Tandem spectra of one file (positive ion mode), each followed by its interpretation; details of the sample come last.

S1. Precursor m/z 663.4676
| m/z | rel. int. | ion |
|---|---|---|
| 57.070 | 2 | C4H9+ |
| 71.086 | 3 | C5H11+ |
| 73.029 | 2 | C3H5O2+ |
| 85.101 | 3 | C6H13+ |
| 87.044 | 5 | C4H7O2+ |
| 89.060 | 12 | C4H9O2+ |
| 109.101 | 2 | C8H13+ |
| 121.065 | 2 | C8H9O+ |
| 133.086 | 6 | C6H13O3+ |
| 142.087 | 2 |  |
| 154.086 | 3 |  |
| 177.112 | 2 | C8H17O4+ |
| 447.347 | 2 |  |
| 663.467 | 100 | C33H68NaO11+ (precursor) |
Best ion formula, uncertain: C33H68NaO11+. This ion alone may not settle the call. tR 4.5 min.

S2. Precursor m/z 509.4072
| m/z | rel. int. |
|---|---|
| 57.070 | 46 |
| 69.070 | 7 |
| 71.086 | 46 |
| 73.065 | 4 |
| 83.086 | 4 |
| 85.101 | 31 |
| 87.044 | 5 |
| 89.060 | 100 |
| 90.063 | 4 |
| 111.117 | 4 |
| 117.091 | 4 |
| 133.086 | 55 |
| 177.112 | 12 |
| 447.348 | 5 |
Low-mass fragments fit 89.060 C4H9O2+, 85.101 C6H13+, 71.086 C5H11+, 69.070 C5H9+, 57.070 C4H9+. Possible markers: 89.060 (polyethylene glycol unit). tR 4.6 min.

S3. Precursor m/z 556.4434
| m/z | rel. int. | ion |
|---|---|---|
| 57.070 | 28 | C4H9+ |
| 71.086 | 25 | C5H11+ |
| 73.065 | 7 | C4H9O+ |
| 85.101 | 19 | C6H13+ |
| 87.044 | 5 | C4H7O2+ |
| 89.060 | 100 | C4H9O2+ |
| 90.063 | 4 |  |
| 97.101 | 4 | C7H13+ |
| 99.117 | 3 |  |
| 117.091 | 5 | C6H13O2+ |
| 133.086 | 47 | C6H13O3+ |
| 177.112 | 14 | C8H17O4+ |
| 257.248 | 5 | C16H33O2+ |
| 539.415 | 3 |  |
Likely Octaethylene glycol monododecyl ether, CCCCCCCCCCCCOCCOCCOCCOCCOCCOCCOCCOCCO or a close isomer (C28H58O9, [M+NH4]+). Likely class: Organooxygen compounds. tR 4.6 min.
Ranked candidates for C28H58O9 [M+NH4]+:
74% Octaethylene glycol monododecyl ether, CCCCCCCCCCCCOCCOCCOCCOCCOCCOCCOCCOCCO
26% none of these

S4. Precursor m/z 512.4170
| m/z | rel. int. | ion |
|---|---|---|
| 57.070 | 28 | C4H9+ |
| 71.086 | 25 | C5H11+ |
| 73.065 | 6 | C4H9O+ |
| 85.101 | 18 | C6H13+ |
| 87.044 | 3 |  |
| 89.060 | 100 | C4H9O2+ |
| 90.063 | 4 |  |
| 97.101 | 4 |  |
| 117.091 | 5 | C6H13O2+ |
| 133.086 | 48 | C6H13O3+ |
| 177.112 | 12 | C8H17O4+ |
| 257.248 | 4 | C16H33O2+ |
| 327.202 | 4 | C14H31O8+ |
| 495.389 | 5 | C26H55O8+ (NH3 lost) |
[M+NH4]+ of C26H54O8; a weak lead is Dodecylheptaglycol, CCCCCCCCCCCCOCCOCCOCCOCCOCCOCCOCCO or something close to it. Likely class: Organooxygen compounds. tR 4.6 min.
Ranked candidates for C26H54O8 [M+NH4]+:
54% Dodecylheptaglycol, CCCCCCCCCCCCOCCOCCOCCOCCOCCOCCOCCO
46% none of these

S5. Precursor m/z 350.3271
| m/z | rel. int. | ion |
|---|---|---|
| 57.070 | 79 | C4H9+ |
| 71.086 | 82 | C5H11+ |
| 72.089 | 5 |  |
| 85.101 | 59 | C6H13+ |
| 89.060 | 89 |  |
| 90.063 | 4 |  |
| 99.117 | 7 | C7H15+ |
| 107.070 | 5 | C4H11O3+ |
| 113.133 | 4 |  |
| 133.086 | 25 |  |
| 151.097 | 100 | C6H15O4+ |
| 152.100 | 6 |  |
| 333.300 | 20 | C19H41O4+ (NH3 lost) |
| 334.303 | 5 |  |
[M+NH4]+ of C19H40O4; a weak lead is 2-[2-(2-tridecoxyethoxy)ethoxy]ethanol, CCCCCCCCCCCCCOCCOCCOCCO or something close to it. Likely class: Organooxygen compounds. tR 4.6 min.
Ranked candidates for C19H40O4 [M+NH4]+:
59% 2-[2-(2-tridecoxyethoxy)ethoxy]ethanol, CCCCCCCCCCCCCOCCOCCOCCO
7% 2-[2-[2-(11-methyldodecoxy)ethoxy]ethoxy]ethanol, CC(C)CCCCCCCCCCOCCOCCOCCO
34% none of these

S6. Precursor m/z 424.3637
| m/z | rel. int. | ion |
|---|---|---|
| 57.070 | 28 | C4H9+ |
| 71.086 | 25 | C5H11+ |
| 73.065 | 5 | C4H9O+ |
| 85.101 | 19 | C6H13+ |
| 89.060 | 100 |  |
| 90.063 | 5 |  |
| 133.086 | 47 |  |
| 152.995 | 13 |  |
| 162.979 | 12 |  |
| 177.112 | 9 |  |
| 180.990 | 52 |  |
| 237.052 | 5 |  |
| 239.149 | 14 | C10H23O6+ |
| 407.337 | 15 | C22H47O6+ (NH3 lost) |
[M+NH4]+ of C22H46O6; a weak lead is Laureth-5, CCCCCCCCCCCCOCCOCCOCCOCCOCCO or something close to it. Likely class: Organooxygen compounds. tR 4.6 min.
Ranked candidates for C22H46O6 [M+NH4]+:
66% Laureth-5, CCCCCCCCCCCCOCCOCCOCCOCCOCCO
3% CCCCCC(C)CCCCCOCCOCCOCCOCCOCCO
31% none of these

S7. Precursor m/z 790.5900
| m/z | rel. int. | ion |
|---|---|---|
| 57.070 | 29 | C4H9+ |
| 69.070 | 3 |  |
| 71.086 | 29 | C5H11+ |
| 73.065 | 9 | C4H9O+ |
| 85.101 | 20 | C6H13+ |
| 87.044 | 14 | C4H7O2+ |
| 89.060 | 100 | C4H9O2+ |
| 90.063 | 3 |  |
| 97.101 | 3 |  |
| 99.117 | 3 |  |
| 117.091 | 9 | C6H13O2+ |
| 131.070 | 3 |  |
| 133.086 | 49 | C6H13O3+ |
| 177.112 | 14 | C8H17O4+ |
C39H84NO14+; most likely C39H80O14 as [M+NH4]+. No structure assigned. Likely class: Organooxygen compounds. tR 4.6 min.
Ranked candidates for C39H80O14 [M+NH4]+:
26% CCCCCCCCCCCCCOCCOCCOCCOCCOCCOCCOCCOCCOCCOCCOCCOCCOCCO
5% CC(C)CCCCCCCCCCOCCOCCOCCOCCOCCOCCOCCOCCOCCOCCOCCOCCOCCO
69% none of these

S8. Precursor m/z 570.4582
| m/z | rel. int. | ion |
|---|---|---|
| 57.070 | 37 | C4H9+ |
| 71.086 | 36 | C5H11+ |
| 73.065 | 6 | C4H9O+ |
| 85.101 | 26 | C6H13+ |
| 87.044 | 5 | C4H7O2+ |
| 89.060 | 100 | C4H9O2+ |
| 90.063 | 4 |  |
| 99.117 | 4 | C7H15+ |
| 113.133 | 3 |  |
| 117.091 | 5 | C6H13O2+ |
| 133.086 | 55 | C6H13O3+ |
| 134.089 | 4 |  |
| 177.112 | 17 | C8H17O4+ |
| 371.228 | 5 | C16H35O9+ |
[M+NH4]+ of C29H60O9; a weak lead is CCCCCCCCCCCCCOCCOCCOCCOCCOCCOCCOCCOCCO or something close to it. Likely class: Organooxygen compounds. tR 4.7 min.
Ranked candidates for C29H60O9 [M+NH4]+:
41% CCCCCCCCCCCCCOCCOCCOCCOCCOCCOCCOCCOCCO
10% CC(C)CCCCCCCCCCOCCOCCOCCOCCOCCOCCOCCOCCO
49% none of these

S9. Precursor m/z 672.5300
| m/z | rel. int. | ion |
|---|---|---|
| 57.070 | 43 | C4H9+ |
| 69.070 | 5 | C5H9+ |
| 71.086 | 48 | C5H11+ |
| 73.065 | 8 | C4H9O+ |
| 83.086 | 6 | C6H11+ |
| 85.101 | 35 | C6H13+ |
| 87.044 | 12 | C4H7O2+ |
| 89.060 | 100 | C4H9O2+ |
| 103.039 | 17 | C4H7O3+ |
| 117.091 | 8 | C6H13O2+ |
| 131.071 | 5 | C6H11O3+ |
| 133.086 | 60 | C6H13O3+ |
| 177.112 | 17 | C8H17O4+ |
| 447.348 | 5 |  |
[M+NH4]+ of C34H70O11; a weak lead is CCCCCCCCCCCCCCOCCOCCOCCOCCOCCOCCOCCOCCOCCOCCO or something close to it. Likely class: Organooxygen compounds. tR 4.7 min.
Ranked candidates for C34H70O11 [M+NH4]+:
59% CCCCCCCCCCCCCCOCCOCCOCCOCCOCCOCCOCCOCCOCCOCCO
41% none of these

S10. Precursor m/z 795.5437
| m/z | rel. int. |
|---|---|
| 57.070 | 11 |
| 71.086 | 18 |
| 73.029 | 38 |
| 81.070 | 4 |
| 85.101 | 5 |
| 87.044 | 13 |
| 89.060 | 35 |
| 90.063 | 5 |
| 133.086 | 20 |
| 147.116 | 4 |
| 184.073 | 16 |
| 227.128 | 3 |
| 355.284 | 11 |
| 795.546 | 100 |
Low-mass fragments fit 147.116 C11H15+, 89.060 C4H9O2+, 87.044 C4H7O2+, 85.101 C6H13+, 81.070 C6H9+, 73.029 C3H5O2+, 71.086 C5H11+, 57.070 C4H9+. Possible markers: 89.060 (polyethylene glycol unit). tR 4.7 min.

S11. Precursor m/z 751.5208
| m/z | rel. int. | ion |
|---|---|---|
| 57.070 | 8 | C4H9+ |
| 71.086 | 11 | C5H11+ |
| 73.029 | 29 | C3H5O2+ |
| 85.101 | 8 | C6H13+ |
| 87.044 | 6 | C4H7O2+ |
| 89.060 | 20 | C4H9O2+ |
| 90.063 | 5 |  |
| 121.065 | 2 | C8H9O+ |
| 133.086 | 12 | C6H13O3+ |
| 134.090 | 2 |  |
| 163.112 | 2 | C11H15O+ |
| 247.206 | 2 | C17H27O+ |
| 291.232 | 4 | C19H31O2+ |
| 751.519 | 100 | C37H76NaO13+ (precursor) |
Best ion formula, uncertain: C37H76NaO13+. This ion alone may not settle the call. tR 4.7 min.

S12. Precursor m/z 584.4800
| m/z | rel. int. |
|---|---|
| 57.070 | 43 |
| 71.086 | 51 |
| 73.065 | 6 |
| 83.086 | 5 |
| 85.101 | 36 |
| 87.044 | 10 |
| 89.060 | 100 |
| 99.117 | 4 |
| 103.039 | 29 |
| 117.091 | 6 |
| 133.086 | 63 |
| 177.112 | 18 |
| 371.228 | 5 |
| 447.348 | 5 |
Low-mass fragments fit 103.039 C4H7O3+, 89.060 C4H9O2+, 87.044 C4H7O2+, 85.101 C6H13+, 83.086 C6H11+, 73.065 C4H9O+, 71.086 C5H11+, 57.070 C4H9+. Possible markers: 89.060 (polyethylene glycol unit). tR 4.7 min.

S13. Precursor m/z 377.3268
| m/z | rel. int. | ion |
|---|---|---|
| 57.070 | 30 | C4H9+ |
| 71.086 | 31 | C5H11+ |
| 85.101 | 19 | C6H13+ |
| 89.060 | 100 |  |
| 90.063 | 4 |  |
| 99.117 | 2 |  |
| 107.070 | 8 | C4H11O3+ |
| 133.086 | 41 |  |
| 134.089 | 3 |  |
| 151.097 | 7 | C6H15O4+ |
| 177.113 | 7 |  |
| 195.123 | 39 | C8H19O5+ |
| 196.127 | 4 |  |
| 377.327 | 2 | C21H45O5+ (precursor) |
[M+H]+ of C21H44O5; a weak lead is 2-[2-[2-(2-tridecoxyethoxy)ethoxy]ethoxy]ethanol, CCCCCCCCCCCCCOCCOCCOCCOCCO or something close to it. tR 4.7 min.
Ranked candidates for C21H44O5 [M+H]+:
58% 2-[2-[2-(2-tridecoxyethoxy)ethoxy]ethoxy]ethanol, CCCCCCCCCCCCCOCCOCCOCCOCCO
42% none of these

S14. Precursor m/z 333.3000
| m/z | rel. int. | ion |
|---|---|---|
| 57.070 | 33 | C4H9+ |
| 58.074 | 2 |  |
| 71.086 | 33 | C5H11+ |
| 72.089 | 2 |  |
| 85.101 | 20 | C6H13+ |
| 86.105 | 1 |  |
| 89.060 | 100 |  |
| 90.063 | 5 |  |
| 99.117 | 1 |  |
| 107.070 | 5 | C4H11O3+ |
| 133.086 | 17 |  |
| 149.060 | 4 |  |
| 151.097 | 37 | C6H15O4+ |
| 152.100 | 3 |  |
[M+H]+ of C19H40O4; a weak lead is 2-[2-(2-tridecoxyethoxy)ethoxy]ethanol, CCCCCCCCCCCCCOCCOCCOCCO or something close to it. Likely class: Organooxygen compounds. tR 4.8 min.
Ranked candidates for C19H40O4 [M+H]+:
65% 2-[2-(2-tridecoxyethoxy)ethoxy]ethanol, CCCCCCCCCCCCCOCCOCCOCCO
4% 2-[2-[2-(11-methyldodecoxy)ethoxy]ethoxy]ethanol, CC(C)CCCCCCCCCCOCCOCCOCCO
31% none of these

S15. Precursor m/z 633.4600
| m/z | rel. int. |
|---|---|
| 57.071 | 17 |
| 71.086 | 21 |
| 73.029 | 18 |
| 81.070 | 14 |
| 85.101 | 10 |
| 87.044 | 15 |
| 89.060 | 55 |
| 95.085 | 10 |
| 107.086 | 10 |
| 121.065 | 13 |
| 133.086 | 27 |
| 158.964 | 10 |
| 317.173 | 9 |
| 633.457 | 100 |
Low-mass fragments fit 107.086 C8H11+, 95.085 C7H11+, 89.060 C4H9O2+, 87.044 C4H7O2+, 85.101 C6H13+, 81.070 C6H9+, 73.029 C3H5O2+, 71.086 C5H11+, 57.071 C4H9+. Possible markers: 89.060 (polyethylene glycol unit). tR 4.8 min.

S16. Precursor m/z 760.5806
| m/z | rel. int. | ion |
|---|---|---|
| 57.070 | 28 | C4H9+ |
| 71.086 | 34 | C5H11+ |
| 73.065 | 9 | C4H9O+ |
| 85.101 | 24 | C6H13+ |
| 87.044 | 12 | C4H7O2+ |
| 89.060 | 100 | C4H9O2+ |
| 90.063 | 4 |  |
| 97.101 | 4 |  |
| 99.117 | 4 |  |
| 117.091 | 10 | C6H13O2+ |
| 131.070 | 4 |  |
| 133.086 | 54 | C6H13O3+ |
| 177.112 | 16 | C8H17O4+ |
| 447.346 | 4 |  |
[M+NH4]+ of C38H78O13; a weak lead is CCCCCCCCCCCCCCOCCOCCOCCOCCOCCOCCOCCOCCOCCOCCOCCOCCO or something close to it. Likely class: Organooxygen compounds. tR 4.8 min.
Ranked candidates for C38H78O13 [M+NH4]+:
53% CCCCCCCCCCCCCCOCCOCCOCCOCCOCCOCCOCCOCCOCCOCCOCCOCCO
47% none of these

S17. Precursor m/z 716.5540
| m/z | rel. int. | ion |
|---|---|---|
| 57.070 | 33 | C4H9+ |
| 71.086 | 34 | C5H11+ |
| 73.065 | 8 | C4H9O+ |
| 83.086 | 4 |  |
| 85.101 | 23 | C6H13+ |
| 87.044 | 11 | C4H7O2+ |
| 89.060 | 100 | C4H9O2+ |
| 97.101 | 3 |  |
| 99.117 | 4 |  |
| 117.091 | 9 | C6H13O2+ |
| 133.086 | 59 | C6H13O3+ |
| 134.090 | 3 |  |
| 177.113 | 16 | C8H17O4+ |
| 447.348 | 5 |  |
[M+NH4]+ of C36H74O12; a weak lead is CCCCCCCCCCCCCCOCCOCCOCCOCCOCCOCCOCCOCCOCCOCCOCCO or something close to it. Likely class: Organooxygen compounds. tR 4.9 min.
Ranked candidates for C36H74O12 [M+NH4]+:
56% CCCCCCCCCCCCCCOCCOCCOCCOCCOCCOCCOCCOCCOCCOCCOCCO
44% none of these

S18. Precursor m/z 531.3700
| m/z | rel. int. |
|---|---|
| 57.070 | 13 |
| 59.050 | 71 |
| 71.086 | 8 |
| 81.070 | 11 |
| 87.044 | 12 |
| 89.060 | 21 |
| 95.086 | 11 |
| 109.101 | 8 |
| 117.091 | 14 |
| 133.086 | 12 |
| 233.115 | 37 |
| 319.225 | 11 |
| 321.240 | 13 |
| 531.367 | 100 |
Low-mass fragments fit 109.101 C8H13+, 95.086 C7H11+, 89.060 C4H9O2+, 87.044 C4H7O2+, 81.070 C6H9+, 71.086 C5H11+, 59.050 C3H7O+, 57.070 C4H9+. Possible markers: 89.060 (polyethylene glycol unit). tR 4.9 min.

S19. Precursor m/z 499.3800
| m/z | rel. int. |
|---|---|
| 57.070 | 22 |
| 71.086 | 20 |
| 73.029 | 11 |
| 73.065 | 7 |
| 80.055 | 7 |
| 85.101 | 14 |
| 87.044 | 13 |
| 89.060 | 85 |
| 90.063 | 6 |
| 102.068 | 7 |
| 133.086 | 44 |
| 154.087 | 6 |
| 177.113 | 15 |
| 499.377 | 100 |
Low-mass fragments fit 154.087 C8H12NO2+, 89.060 C4H9O2+, 87.044 C4H7O2+, 85.101 C6H13+, 73.065 C4H9O+, 73.029 C3H5O2+, 71.086 C5H11+, 57.070 C4H9+. Possible markers: 89.060 (polyethylene glycol unit). tR 4.9 min.

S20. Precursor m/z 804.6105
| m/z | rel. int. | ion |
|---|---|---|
| 57.070 | 23 | C4H9+ |
| 69.070 | 3 |  |
| 71.086 | 26 | C5H11+ |
| 73.065 | 8 | C4H9O+ |
| 85.101 | 19 | C6H13+ |
| 87.044 | 14 | C4H7O2+ |
| 89.060 | 100 | C4H9O2+ |
| 90.063 | 4 |  |
| 97.102 | 4 |  |
| 117.091 | 8 | C6H13O2+ |
| 131.071 | 3 |  |
| 133.086 | 53 | C6H13O3+ |
| 177.113 | 12 | C8H17O4+ |
| 447.347 | 5 |  |
[M+NH4]+ of C40H82O14; a weak lead is CCCCCCCCCCCCCCOCCOCCOCCOCCOCCOCCOCCOCCOCCOCCOCCOCCOCCO or something close to it. tR 4.9 min.
Ranked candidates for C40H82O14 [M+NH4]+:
37% CCCCCCCCCCCCCCOCCOCCOCCOCCOCCOCCOCCOCCOCCOCCOCCOCCOCCO
63% none of these

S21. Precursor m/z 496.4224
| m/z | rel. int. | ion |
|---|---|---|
| 57.070 | 30 | C4H9+ |
| 71.086 | 33 | C5H11+ |
| 73.065 | 4 |  |
| 85.101 | 23 | C6H13+ |
| 87.044 | 3 |  |
| 89.060 | 100 |  |
| 90.063 | 4 |  |
| 99.117 | 3 |  |
| 133.086 | 56 |  |
| 134.089 | 4 |  |
| 177.112 | 15 |  |
| 195.123 | 3 |  |
| 283.175 | 20 | C12H27O7+ |
| 479.395 | 9 | C26H55O7+ (NH3 lost) |
[M+NH4]+ of C26H54O7; a weak lead is 3,6,9,12,15,18-Hexaoxadotriacontan-1-ol, CCCCCCCCCCCCCCOCCOCCOCCOCCOCCOCCO or something close to it. Likely class: Organooxygen compounds. tR 4.9 min.
Ranked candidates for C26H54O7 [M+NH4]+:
58% 3,6,9,12,15,18-Hexaoxadotriacontan-1-ol, CCCCCCCCCCCCCCOCCOCCOCCOCCOCCOCCO
42% none of these

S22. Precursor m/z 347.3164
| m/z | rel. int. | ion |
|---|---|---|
| 57.070 | 70 | C4H9+ |
| 69.070 | 6 | C5H9+ |
| 71.086 | 59 | C5H11+ |
| 73.029 | 25 | C3H5O2+ |
| 81.070 | 5 | C6H9+ |
| 85.101 | 43 | C6H13+ |
| 87.044 | 65 | C4H7O2+ |
| 89.060 | 100 |  |
| 90.977 | 5 |  |
| 109.102 | 6 | C8H13+ |
| 121.102 | 5 | C9H13+ |
| 131.070 | 41 | C6H11O3+ |
| 133.086 | 17 |  |
| 151.097 | 41 | C6H15O4+ |
[M+H]+ of C20H42O4; a weak lead is 2-[2-(2-tetradecoxyethoxy)ethoxy]ethanol, CCCCCCCCCCCCCCOCCOCCOCCO or something close to it. Likely class: Organooxygen compounds. tR 5.0 min.
Ranked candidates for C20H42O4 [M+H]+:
67% 2-[2-(2-tetradecoxyethoxy)ethoxy]ethanol, CCCCCCCCCCCCCCOCCOCCOCCO
33% none of these

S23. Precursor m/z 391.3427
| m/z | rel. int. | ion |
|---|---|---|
| 57.070 | 34 | C4H9+ |
| 71.086 | 41 | C5H11+ |
| 85.101 | 25 | C6H13+ |
| 87.044 | 23 | C4H7O2+ |
| 89.060 | 100 |  |
| 107.071 | 9 | C4H11O3+ |
| 133.086 | 39 |  |
| 149.024 | 51 |  |
| 151.097 | 9 | C6H15O4+ |
| 167.034 | 6 |  |
| 175.097 | 7 | C8H15O4+ |
| 177.089 | 8 |  |
| 177.112 | 7 |  |
| 195.123 | 34 | C8H19O5+ |
[M+H]+ of C22H46O5; a weak lead is 2-[2-[2-(2-tetradecoxyethoxy)ethoxy]ethoxy]ethanol, CCCCCCCCCCCCCCOCCOCCOCCOCCO or something close to it. tR 5.0 min.
Ranked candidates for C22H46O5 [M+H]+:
62% 2-[2-[2-(2-tetradecoxyethoxy)ethoxy]ethoxy]ethanol, CCCCCCCCCCCCCCOCCOCCOCCOCCO
38% none of these

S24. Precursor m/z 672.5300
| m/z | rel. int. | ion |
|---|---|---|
| 57.070 | 41 | C4H9+ |
| 59.050 | 26 | C3H7O+ |
| 71.086 | 32 | C5H11+ |
| 73.029 | 10 | C3H5O2+ |
| 85.102 | 26 | C6H13+ |
| 87.044 | 20 | C4H7O2+ |
| 89.060 | 100 | C4H9O2+ |
| 93.070 | 9 | C7H9+ |
| 95.086 | 16 | C7H11+ |
| 97.101 | 19 | C7H13+ |
| 109.101 | 8 | C8H13+ |
| 117.091 | 10 | C6H13O2+ |
| 133.086 | 53 | C6H13O3+ |
| 177.113 | 8 | C8H17O4+ |
[M+NH4]+ of C34H70O11; a weak lead is CCCCCCCCCCCCCCOCCOCCOCCOCCOCCOCCOCCOCCOCCOCCO or something close to it. Likely class: Organooxygen compounds. tR 5.0 min.
Ranked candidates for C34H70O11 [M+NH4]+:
56% CCCCCCCCCCCCCCOCCOCCOCCOCCOCCOCCOCCOCCOCCOCCO
44% none of these

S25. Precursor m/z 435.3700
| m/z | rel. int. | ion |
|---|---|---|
| 57.070 | 32 | C4H9+ |
| 69.070 | 4 | C5H9+ |
| 71.086 | 32 | C5H11+ |
| 83.086 | 4 |  |
| 85.101 | 21 | C6H13+ |
| 87.044 | 31 | C4H7O2+ |
| 89.060 | 100 |  |
| 90.063 | 5 |  |
| 97.101 | 5 | C7H13+ |
| 133.086 | 41 |  |
| 151.097 | 7 | C6H15O4+ |
| 177.112 | 5 |  |
| 195.123 | 4 |  |
| 239.149 | 8 | C10H23O6+ |
[M+H]+ of C24H50O6; a weak lead is CCCCCCCCCCCCCCOCCOCCOCCOCCOCCO or something close to it. Likely class: Organooxygen compounds. tR 5.0 min.
Ranked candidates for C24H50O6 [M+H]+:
53% CCCCCCCCCCCCCCOCCOCCOCCOCCOCCO
47% none of these

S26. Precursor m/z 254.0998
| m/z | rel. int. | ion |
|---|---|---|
| 57.070 | 3 |  |
| 69.070 | 3 |  |
| 83.049 | 4 |  |
| 83.086 | 3 |  |
| 86.060 | 4 |  |
| 87.044 | 58 | C4H7O2+ |
| 88.047 | 3 |  |
| 95.086 | 3 |  |
| 101.060 | 5 | C5H9O2+ |
| 172.097 | 100 | C8H14NO3+ (C2H3NaO2 lost) |
| 173.101 | 11 |  |
| 186.113 | 8 | C9H16NO3+ (CHNaO2 lost) |
| 194.079 | 6 | C8H13NNaO3+ (C2H4O2 lost) |
| 254.100 | 16 | C10H17NNaO5+ (precursor) |
[M+Na]+ of C10H17NO5; best candidate, uncertain: 2-[acetyl(2-acetyloxyethyl)amino]ethyl acetate, CC(=O)OCCN(CCOC(C)=O)C(C)=O. Likely class: Carboxylic acids and derivatives. tR 5.1 min.
Ranked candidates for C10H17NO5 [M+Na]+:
64% 2-[acetyl(2-acetyloxyethyl)amino]ethyl acetate, CC(=O)OCCN(CCOC(C)=O)C(C)=O
36% none of these

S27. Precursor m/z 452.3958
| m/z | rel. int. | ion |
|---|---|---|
| 57.070 | 31 | C4H9+ |
| 59.050 | 43 | C3H7O+ |
| 71.086 | 34 | C5H11+ |
| 85.101 | 23 | C6H13+ |
| 89.060 | 63 |  |
| 95.086 | 13 | C7H11+ |
| 103.075 | 48 | C5H11O2+ |
| 133.086 | 34 |  |
| 147.102 | 15 | C7H15O3+ |
| 187.112 | 10 |  |
| 239.149 | 11 | C10H23O6+ |
| 253.165 | 16 | C11H25O6+ |
| 325.254 | 11 |  |
| 340.277 | 100 |  |
Best ion formula, uncertain: C24H54NO6+. tR 5.1 min.
Ranked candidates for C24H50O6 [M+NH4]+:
26% CCCCCCCCCCCCCOCCOCCOCCOCCOCCOC
5% CCCCCCCCCCCCCCOCCOCCOCCOCCOCCO
69% none of these

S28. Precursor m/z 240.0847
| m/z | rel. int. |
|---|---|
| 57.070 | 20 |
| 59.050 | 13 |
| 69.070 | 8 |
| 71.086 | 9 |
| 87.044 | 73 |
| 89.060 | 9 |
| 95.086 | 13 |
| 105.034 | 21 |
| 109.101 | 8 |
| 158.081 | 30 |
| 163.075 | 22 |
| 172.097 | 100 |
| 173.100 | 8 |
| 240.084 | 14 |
Low-mass fragments fit 89.060 C4H9O2+, 87.044 C4H7O2+, 71.086 C5H11+, 69.070 C5H9+, 59.050 C3H7O+, 57.070 C4H9+. tR 5.2 min.

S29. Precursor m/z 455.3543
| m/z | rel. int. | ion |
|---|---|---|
| 57.070 | 50 | C4H9+ |
| 69.070 | 55 | C5H9+ |
| 81.070 | 92 | C6H9+ |
| 93.070 | 41 | C7H9+ |
| 95.086 | 100 | C7H11+ |
| 107.086 | 44 | C8H11+ |
| 109.101 | 81 | C8H13+ |
| 121.101 | 65 | C9H13+ |
| 123.117 | 49 | C9H15+ |
| 133.101 | 39 | C10H13+ |
| 135.117 | 52 | C10H15+ |
| 195.029 | 55 |  |
| 213.040 | 56 |  |
| 437.343 | 79 | C30H45O2+ (H2O lost) |
Composition C30H47O3+; not identified further. This scan alone may not settle the call. tR 5.2 min.

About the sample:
Organism: Homo sapiens
MS platform: Q Exactive
Study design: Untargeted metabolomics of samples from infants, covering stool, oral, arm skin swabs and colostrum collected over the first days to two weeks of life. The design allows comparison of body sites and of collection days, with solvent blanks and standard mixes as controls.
Run details: method: C18 reverse phase, positive ESI, Q Exactive; material: arm skin swab; extract: ethanol-water (9:1); time: day 6
Accession: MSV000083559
